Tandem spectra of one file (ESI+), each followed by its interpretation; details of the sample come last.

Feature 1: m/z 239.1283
Intense (> 40 %): 123.0810 [C8H11O+], 134.0969
Moderate (10–40 %): 133.1017 [C10H13+], 135.0809 [C9H11O+], 147.1173 [C11H15+], 161.0966 [C11H13O+], 175.1124 [C12H15O+], 197.1295, 221.1172, 239.1289 [C13H19O4+ (precursor)]
Ion formula C13H19O4+; adduct and structure open. tR 748 s.

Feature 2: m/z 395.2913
Intense (> 40 %): 236.0383, 342.2440 [C22H32NO2+]
Moderate (10–40 %): 70.0661 [C4H8N+], 72.0817 [C4H10N+], 81.0708 [C6H9+], 95.0499 [C6H7O+], 201.0919 [C13H13O2+], 271.1703, 359.2709 [C22H35N2O2+], 377.2824 [C22H37N2O3+]
Ion C22H39N2O4+, likely [M+H]+ of C22H38N2O4; structure open. A better scan would help confirm this. tR 750 s.

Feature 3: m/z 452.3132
Intense (> 40 %): 110.0720 [C5H8N3+], 156.0774 [C6H10N3O2+], 452.3146 [C24H42N3O5+ (precursor)]
Faint (≤ 10 %): 70.0661 [C4H8N+], 95.0612, 112.0876, 116.0713 [C5H10NO2+], 208.0975 [C11H14NO3+], 327.1476, 328.1516
Ion C24H42N3O5+, likely [M+H]+ of C24H41N3O5; structure open. A better scan would help confirm this. tR 746 s.
Chance of each structure for C24H41N3O5 [M+H]+: 0.10 O=C(O)CCCCCCCCCCCCCCCCC(=O)NC(Cc1cnc[nH]1)C(=O)O (in silico); 0.03 O=C(CCCCCCCC1OC1CCCCCCCCO)NC(Cc1cnc[nH]1)C(=O)O (in silico); 0.87 other

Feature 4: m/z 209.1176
Intense (> 40 %): 83.0500 [C5H7O+], 131.0860 [C10H11+], 151.1122 [C10H15O+], 167.1435
Moderate (10–40 %): 55.0552 [C4H7+], 83.0863 [C6H11+], 107.0862 [C8H11+], 109.1018 [C8H13+], 133.1017 [C10H13+], 149.0966 [C10H13O+]
Ion formula C12H17O3+; adduct and structure open. tR 745 s.

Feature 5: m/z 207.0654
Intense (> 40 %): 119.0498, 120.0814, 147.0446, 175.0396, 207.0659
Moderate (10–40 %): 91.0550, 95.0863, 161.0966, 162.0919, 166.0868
Mass differences fit CH4O to 175.0396, C2H4O2 to 147.0446. Fragments with one fitting formula: 95.0863 C7H11+, 91.0550 C7H7+. tR 736 s.

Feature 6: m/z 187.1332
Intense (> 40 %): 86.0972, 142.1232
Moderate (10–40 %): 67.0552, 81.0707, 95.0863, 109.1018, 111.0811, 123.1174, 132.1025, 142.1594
Mass differences fit CH2O2 + H2O to 123.1174. Fragments with one fitting formula: 123.1174 C9H15+, 111.0811 C7H11O+, 109.1018 C8H13+, 95.0863 C7H11+, 81.0707 C6H9+, 67.0552 C5H7+. tR 749 s.

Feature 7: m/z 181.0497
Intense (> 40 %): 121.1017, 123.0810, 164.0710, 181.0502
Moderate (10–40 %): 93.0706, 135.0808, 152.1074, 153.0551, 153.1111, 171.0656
Ion formula C9H9O4+; adduct and structure open. A better scan would help confirm this. Some main peaks are unassigned, so the spectrum may be mixed. tR 739 s.

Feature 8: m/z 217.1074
Intense (> 40 %): 111.0447 [C6H7O2+], 155.0708 [C8H11O3+], 173.0816 [C8H13O4+], 217.1080 [C10H17O5+ (precursor)]
Moderate (10–40 %): 69.0709 [C5H9+], 89.0605 [C4H9O2+], 101.0604 [C5H9O2+], 111.1175 [C8H15+], 119.0862 [C9H11+], 199.1131
Ion C10H17O5+, likely [M+H]+ of C10H16O5; structure open. tR 745 s.
Chance of each structure: 0.29 Lactone G (AA-DEG), O=C1CCCCC(=O)OCCOCCO1 as [M+H]+; 0.05 bis(2-hydroxyethyl) hexanedioate, O=C(CCCCC(=O)OCCO)OCCO as [M+H-H2O]+; 0.66 other

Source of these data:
Species: Mus musculus
Acquired on: Q-Exactive
Study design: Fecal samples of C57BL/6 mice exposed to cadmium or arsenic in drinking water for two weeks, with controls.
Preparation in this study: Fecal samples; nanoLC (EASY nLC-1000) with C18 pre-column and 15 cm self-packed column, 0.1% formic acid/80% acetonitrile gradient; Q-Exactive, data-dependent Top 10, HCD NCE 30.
Run details: time: 2 weeks exposure; medium: drinking water; material: feces; method: nanoLC Q-Exactive positive DDA; strain: C57BL/6
Dataset: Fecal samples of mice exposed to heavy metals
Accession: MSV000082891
